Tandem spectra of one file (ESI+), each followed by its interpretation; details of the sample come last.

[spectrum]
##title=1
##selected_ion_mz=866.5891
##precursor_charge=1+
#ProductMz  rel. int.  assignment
184.0730  10000  C5H15NO4P+
86.0968  528  C5H12N+
124.9997  230
Call: A weak lead: PC 40:6;O2, C48H84NO10P, [M+H]+. Estimated probability 0.68. Retention 398 s. CE 25.

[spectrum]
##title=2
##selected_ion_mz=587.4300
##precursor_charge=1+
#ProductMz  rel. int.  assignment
219.1378  10000  C14H19O2+
325.2725  6240
587.4315  5674  C36H59O6+ (precursor)
191.1426  4592  C13H19O+
313.1786  4106
95.0859  3389  C7H11+
331.1904  3201  C20H27O4+
109.1012  2976  C8H13+
163.0749  2810  C10H11O2+
271.1694  2793  C18H23O2+
301.2287  2764
121.0647  2747  C8H9O+
137.0958  2727  C9H13O+
231.1378  2515  C15H19O2+
Call: Tentative composition C36H59O6+. Estimated probability 0.87. Retention 398 s. CE 25.

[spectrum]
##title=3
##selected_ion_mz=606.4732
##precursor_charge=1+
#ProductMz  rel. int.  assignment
334.2407  10000  C17H36NO3S+
588.4654  8550  C33H66NO5S+ loss of H2O
352.2504  4099
184.0725  2993  C9H12O4+•
165.1274  1835  C11H17O+
133.0643  1771  C9H9O+
109.1011  1753  C8H13+
124.0063  1680  C2H6NO3S+
348.2568  1361  C18H38NO3S+
272.2567  1344
95.0494  1194  C6H7O+
111.1167  1102  C8H15+
606.4744  1039  C33H68NO6S+ (precursor)
123.1164  1038  C9H15+
Call: Tentative composition C33H68NO6S+. Estimated probability 0.63. Retention 407 s. CE 25.

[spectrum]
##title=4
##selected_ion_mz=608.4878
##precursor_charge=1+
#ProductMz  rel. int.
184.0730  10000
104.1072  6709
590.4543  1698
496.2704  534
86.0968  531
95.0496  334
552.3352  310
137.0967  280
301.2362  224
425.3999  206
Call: Small ions: 104.1072 C5H14NO+, 86.0968 C5H12N+. No formula scored well. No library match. Retention 411 s. CE 25.

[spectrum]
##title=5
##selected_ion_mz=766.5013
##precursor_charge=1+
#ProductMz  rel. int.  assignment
184.0730  10000  C5H15NO4P+
766.4984  773  C42H73NO9P+ (precursor)
86.0969  464  C5H12N+
124.9997  221
Call: A weak lead: PC 34:6;O, C42H72NO9P, [M+H]+. Estimated probability 0.66. Retention 418 s. CE 25.

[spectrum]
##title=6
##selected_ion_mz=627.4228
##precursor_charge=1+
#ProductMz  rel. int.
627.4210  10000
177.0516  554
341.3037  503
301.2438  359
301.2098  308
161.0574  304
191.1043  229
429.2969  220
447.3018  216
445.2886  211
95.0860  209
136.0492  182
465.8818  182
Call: Tentative composition C36H60NaO7+. Another ion of the same compound would help confirm this. Retention 422 s. CE 25.

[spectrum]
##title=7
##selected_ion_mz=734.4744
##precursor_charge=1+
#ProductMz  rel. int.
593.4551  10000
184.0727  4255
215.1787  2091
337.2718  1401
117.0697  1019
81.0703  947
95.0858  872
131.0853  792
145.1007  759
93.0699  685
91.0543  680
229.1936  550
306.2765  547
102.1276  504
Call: The ion is C41H69NO8P+. Retention 423 s. CE 25.

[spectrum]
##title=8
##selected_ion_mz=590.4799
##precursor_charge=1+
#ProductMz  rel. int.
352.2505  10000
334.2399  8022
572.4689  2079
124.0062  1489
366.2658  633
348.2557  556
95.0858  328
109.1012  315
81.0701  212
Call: The ion is C33H68NO5S+. Retention 427 s. CE 25.

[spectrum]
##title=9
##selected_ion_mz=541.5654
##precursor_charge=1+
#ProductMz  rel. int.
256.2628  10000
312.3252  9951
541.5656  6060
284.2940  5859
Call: Ranked ion formulas (unconfirmed): C34H73N2O2+ 0.74. If right, neutral C34H72N2O2, [M+H]+. Assuming C34H73N2O2+: fragment formulas: 312.3252 C20H42NO+, 284.2940 C18H38NO+, 256.2628 C16H34NO+. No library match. Retention 427 s. CE 25.

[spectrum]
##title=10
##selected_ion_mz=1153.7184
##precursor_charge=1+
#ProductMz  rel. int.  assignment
264.2679  10000  C18H34N+
520.5076  4844
502.4975  1300  C34H64NO+
274.0911  1229
682.5618  1083  C40H76NO7+
282.2790  1059  C18H36NO+
252.2687  762  C17H34N+
844.6030  570  C42H86NO15+
490.4955  398
292.1012  392
264.3009  289
264.2354  237
1135.6912  213
Call: Tentatively GM3 d18:1/16:0, CCCCCCCCCCCCCC=CC(O)C(COC1OC(CO)C(OC2OC(CO)C(O)C(OC3(C(=O)O)CC(O)C(NC(C)=O)C(C(O)C(O)CO)O3)C2O)C(O)C1O)NC(=O)CCCCCCCCCCCCCCC or a related isomer (C57H104N2O21, [M+H]+). Class: Sphingolipids. Estimated probability 0.58. Retention 427 s. CE 25.
Structure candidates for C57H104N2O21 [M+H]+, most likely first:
  GM3 d18:1/16:0, CCCCCCCCCCCCCC=CC(O)C(COC1OC(CO)C(OC2OC(CO)C(O)C(OC3(C(=O)O)CC(O)C(NC(C)=O)C(C(O)C(O)CO)O3)C2O)C(O)C1O)NC(=O)CCCCCCCCCCCCCCC (0.58)
  something else (0.42)

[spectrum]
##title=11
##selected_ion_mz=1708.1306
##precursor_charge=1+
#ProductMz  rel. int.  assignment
184.0728  10000  C5H15NO4P+
854.5673  1091
855.5704  1074
86.0968  550  C5H12N+
185.0763  521
124.9996  231
Call: Probably PC 42:10, C50H80NO8P, as [2M+H]+. Another ion of the same compound would help confirm this. Estimated probability 0.84. Retention 436 s. CE 25.

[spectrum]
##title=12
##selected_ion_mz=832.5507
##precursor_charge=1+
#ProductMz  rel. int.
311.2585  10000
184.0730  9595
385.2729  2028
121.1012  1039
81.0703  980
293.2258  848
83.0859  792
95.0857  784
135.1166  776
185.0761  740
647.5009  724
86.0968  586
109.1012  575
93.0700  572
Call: Small ions: 135.1166 C10H15+, 121.1012 C9H13+, 109.1012 C8H13+, 95.0857 C7H11+, 93.0700 C7H9+, 86.0968 C5H12N+, 83.0859 C6H11+, 81.0703 C6H9+. No formula scored well. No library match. Retention 440 s. CE 25.

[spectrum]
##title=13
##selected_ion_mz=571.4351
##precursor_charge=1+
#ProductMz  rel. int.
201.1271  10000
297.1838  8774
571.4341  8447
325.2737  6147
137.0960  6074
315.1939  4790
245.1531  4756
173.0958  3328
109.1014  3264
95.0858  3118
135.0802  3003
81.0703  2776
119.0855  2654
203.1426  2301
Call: Small ions: 119.0855 C9H11+, 109.1014 C8H13+, 95.0858 C7H11+, 81.0703 C6H9+. No formula scored well. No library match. Retention 441 s. CE 25.

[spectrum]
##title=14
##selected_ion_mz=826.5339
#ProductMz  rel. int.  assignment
184.0729  10000
643.4681  2937
767.4603  1376  C43H69NaO8P+ loss of C3H9N
826.5390  1049  C46H78NNaO8P+ (precursor)
146.9813  896  C2H5NaO4P+
86.0968  867  C5H12N+
808.5840  404
621.4865  301
124.9996  204
Call: The ion is C46H78NNaO8P+. A better scan would help confirm this. Estimated probability 0.97. The spectrum may be mixed. Retention 458 s. CE 25.

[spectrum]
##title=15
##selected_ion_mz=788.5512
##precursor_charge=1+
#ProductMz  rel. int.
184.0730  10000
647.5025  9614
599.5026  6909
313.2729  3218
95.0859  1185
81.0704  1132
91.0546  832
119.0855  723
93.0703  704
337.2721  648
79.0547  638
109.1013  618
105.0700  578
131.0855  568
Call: Small ions: 131.0855 C10H11+, 119.0855 C9H11+, 109.1013 C8H13+, 105.0700 C8H9+, 95.0859 C7H11+, 93.0703 C7H9+, 91.0546 C7H7+, 81.0704 C6H9+, 79.0547 C6H7+. No formula scored well. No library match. Retention 462 s. CE 25.

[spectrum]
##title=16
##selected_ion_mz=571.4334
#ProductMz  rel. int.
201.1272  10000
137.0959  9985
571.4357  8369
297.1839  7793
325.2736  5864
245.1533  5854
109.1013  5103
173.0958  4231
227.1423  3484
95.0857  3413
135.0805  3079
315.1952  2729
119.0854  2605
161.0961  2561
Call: Small ions: 119.0854 C9H11+, 109.1013 C8H13+, 95.0857 C7H11+. No formula scored well. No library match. Retention 471 s. CE 25.

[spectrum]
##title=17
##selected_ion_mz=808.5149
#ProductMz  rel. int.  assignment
184.0730  10000  C5H15NO4P+
185.0764  2305
186.0774  881
86.0968  508  C5H12N+
124.9998  266
623.5025  222
Call: C44H75NO10P+; most likely C44H74NO10P as [M+H]+. No structure assigned. Class: Glycerophospholipids. A better scan would help confirm this. Estimated probability 0.80. The spectrum may be mixed. Retention 472 s. CE 25.

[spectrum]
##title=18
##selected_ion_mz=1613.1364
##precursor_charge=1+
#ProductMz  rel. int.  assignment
184.0730  10000
806.5685  885
807.5718  867
185.0764  618
86.0968  473  C5H12N+
1613.1292  281
Call: A weak lead: PC 36:4;O, C44H80NO9P, [2M+NH4]+. Another ion of the same compound would help confirm this. Estimated probability 0.65. Retention 475 s. CE 25.

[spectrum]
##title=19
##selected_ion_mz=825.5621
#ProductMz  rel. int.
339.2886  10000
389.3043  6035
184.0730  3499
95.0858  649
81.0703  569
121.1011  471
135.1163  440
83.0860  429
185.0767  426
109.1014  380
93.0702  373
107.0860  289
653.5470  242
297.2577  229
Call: Small ions: 95.0858 C7H11+, 81.0703 C6H9+. No formula scored well. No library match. Retention 477 s. CE 25.

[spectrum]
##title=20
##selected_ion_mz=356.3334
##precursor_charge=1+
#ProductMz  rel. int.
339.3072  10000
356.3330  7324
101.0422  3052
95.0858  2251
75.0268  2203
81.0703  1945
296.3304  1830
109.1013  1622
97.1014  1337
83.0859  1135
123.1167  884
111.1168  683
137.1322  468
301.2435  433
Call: Mass differences fit NH3 to 339.3072. Small ions: 123.1167 C9H15+, 111.1168 C8H15+, 109.1013 C8H13+, 97.1014 C7H13+, 95.0858 C7H11+, 83.0859 C6H11+, 81.0703 C6H9+. Ranked ion formulas (unconfirmed): C22H46NS+ 0.16. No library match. Retention 478 s. CE 25.

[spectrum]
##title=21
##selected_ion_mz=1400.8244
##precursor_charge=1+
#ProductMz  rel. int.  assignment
204.0863  10000  C8H14NO5+
264.2679  3872  C18H34N+
186.0757  3433  C8H12NO4+
548.5389  2571
126.0548  1366  C6H8NO2+
290.0863  1294  C11H16NO8+
366.1385  1094  C14H24NO10+
144.0653  1068  C6H10NO3+
138.0547  991  C7H8NO2+
710.5922  734
530.5288  611
168.0653  590  C8H10NO3+
308.0965  443
282.2784  428  C18H36NO+
Call: Tentatively CCCCCCCCCCCCCC=CC(O)C(COC1OC(CO)C(OC2OC(CO)C(OC3OC(CO)C(O)C(O)C3NC(C)=O)C(OC3(C(=O)O)CC(O)C(NC(=O)CO)C(C(O)C(O)CO)O3)C2O)C(O)C1O)NC(=O)CCCCCCCCCCCCCCCCC or a related isomer (C67H121N3O27, [M+H]+). Estimated probability 0.52. Retention 489 s. CE 25.
Structure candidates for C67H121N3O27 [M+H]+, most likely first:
  CCCCCCCCCCCCCC=CC(O)C(COC1OC(CO)C(OC2OC(CO)C(OC3OC(CO)C(O)C(O)C3NC(C)=O)C(OC3(C(=O)O)CC(O)C(NC(=O)CO)C(C(O)C(O)CO)O3)C2O)C(O)C1O)NC(=O)CCCCCCCCCCCCCCCCC (0.35)
  GM2 t18:0/18:1, CCCCCCCCCCCC=CCCCCC(=O)NC(COC1OC(CO)C(OC2OC(CO)C(OC3OC(CO)C(O)C(O)C3NC(C)=O)C(OC3(C(=O)O)CC(O)C(NC(C)=O)C(C(O)C(O)CO)O3)C2O)C(O)C1O)C(O)C(O)CCCCCCCCCCCCCC (0.21)
  something else (0.44)

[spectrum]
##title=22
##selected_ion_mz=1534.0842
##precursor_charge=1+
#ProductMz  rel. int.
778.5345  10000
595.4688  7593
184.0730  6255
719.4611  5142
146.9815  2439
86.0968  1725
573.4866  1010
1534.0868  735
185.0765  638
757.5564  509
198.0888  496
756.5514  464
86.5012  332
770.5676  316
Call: Tentative composition C84H156N2NaO16P2+. Another ion of the same compound would help confirm this. Some main peaks are unassigned, so the spectrum may be mixed. Retention 491 s. CE 25.

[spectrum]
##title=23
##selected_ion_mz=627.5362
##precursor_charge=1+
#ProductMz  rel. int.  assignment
627.5337  10000  C41H71O4+ (precursor)
81.0703  3633  C6H9+
95.0858  3345  C7H11+
109.1013  1781  C8H13+
123.1168  1170  C9H15+
121.1012  1065  C9H13+
93.0702  900  C7H9+
291.2675  781  C20H35O+
83.0859  714  C6H11+
107.0856  704  C8H11+
135.1166  691  C10H15+
137.1322  610  C10H17+
263.2360  600
97.1015  595  C7H13+
Call: C41H71O4+; most likely C41H72O5 as [M+H-H2O]+. No structure assigned. Class: Glycerolipids. Estimated probability 0.84. Retention 491 s. CE 25.

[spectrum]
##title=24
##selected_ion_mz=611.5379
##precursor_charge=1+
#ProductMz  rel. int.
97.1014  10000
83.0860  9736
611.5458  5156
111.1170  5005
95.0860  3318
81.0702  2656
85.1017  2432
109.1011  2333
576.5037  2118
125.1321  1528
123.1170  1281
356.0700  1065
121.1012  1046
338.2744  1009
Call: Mass differences fit H2O + NH3 to 576.5037. Small ions: 125.1321 C9H17+, 123.1170 C9H15+, 121.1012 C9H13+, 111.1170 C8H15+, 109.1011 C8H13+, 97.1014 C7H13+, 95.0860 C7H11+, 85.1017 C6H13+, 83.0860 C6H11+, 81.0702 C6H9+. No formula scored well. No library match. Retention 492 s. CE 25.

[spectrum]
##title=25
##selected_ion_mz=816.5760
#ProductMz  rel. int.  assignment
184.0730  10000  C5H15NO4P+
627.5339  5020  C41H71O4+
86.0968  505
633.4841  367
81.0703  360
95.0859  312
124.9996  219
Call: Tentative composition C44H83NO10P+. Estimated probability 0.87. Retention 492 s. CE 25.

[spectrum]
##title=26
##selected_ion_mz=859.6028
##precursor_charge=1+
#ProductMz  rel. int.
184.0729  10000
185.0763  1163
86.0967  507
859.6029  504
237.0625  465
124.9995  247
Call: Probably PC 42:8, C50H84NO8P, as [M+H]+. The selected precursor is its M+1 isotope peak. Estimated probability 0.90. Retention 494 s. CE 25.

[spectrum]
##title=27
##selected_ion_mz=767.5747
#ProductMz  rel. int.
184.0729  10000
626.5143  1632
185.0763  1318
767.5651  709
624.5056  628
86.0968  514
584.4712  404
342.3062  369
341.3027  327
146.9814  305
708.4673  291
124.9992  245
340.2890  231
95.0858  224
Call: Tentative composition C44H81NO7P+. Class: Glycerophospholipids. The selected precursor is its M+1 isotope peak. Estimated probability 0.88. Retention 495 s. CE 25.

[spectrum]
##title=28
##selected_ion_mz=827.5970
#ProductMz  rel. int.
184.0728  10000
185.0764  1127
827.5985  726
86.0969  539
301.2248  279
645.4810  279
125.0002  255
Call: Probably PC 38:4;O, C46H84NO9P, as [M+H]+. The selected precursor is its M+1 isotope peak. Estimated probability 0.74. Retention 496 s. CE 25.

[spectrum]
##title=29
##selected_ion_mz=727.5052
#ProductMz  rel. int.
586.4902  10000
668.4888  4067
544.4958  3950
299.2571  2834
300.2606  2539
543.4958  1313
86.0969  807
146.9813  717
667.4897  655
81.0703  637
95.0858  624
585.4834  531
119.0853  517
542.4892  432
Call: Mass differences fit C2H8NO4P to 586.4902. Small ions: 119.0853 C9H11+, 95.0858 C7H11+, 86.0969 C5H12N+, 81.0703 C6H9+. No formula scored well. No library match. Retention 503 s. CE 25.

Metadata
Sample origin: Mus musculus
MS platform: Thermo Q Exactive Plus Orbitrap
Time: 3 h NAC
Treatment: 24 h fasting then N-acetylcysteine
Genotype: wild type
Method: positive mode, reversed phase C18
Material: liver
Sample: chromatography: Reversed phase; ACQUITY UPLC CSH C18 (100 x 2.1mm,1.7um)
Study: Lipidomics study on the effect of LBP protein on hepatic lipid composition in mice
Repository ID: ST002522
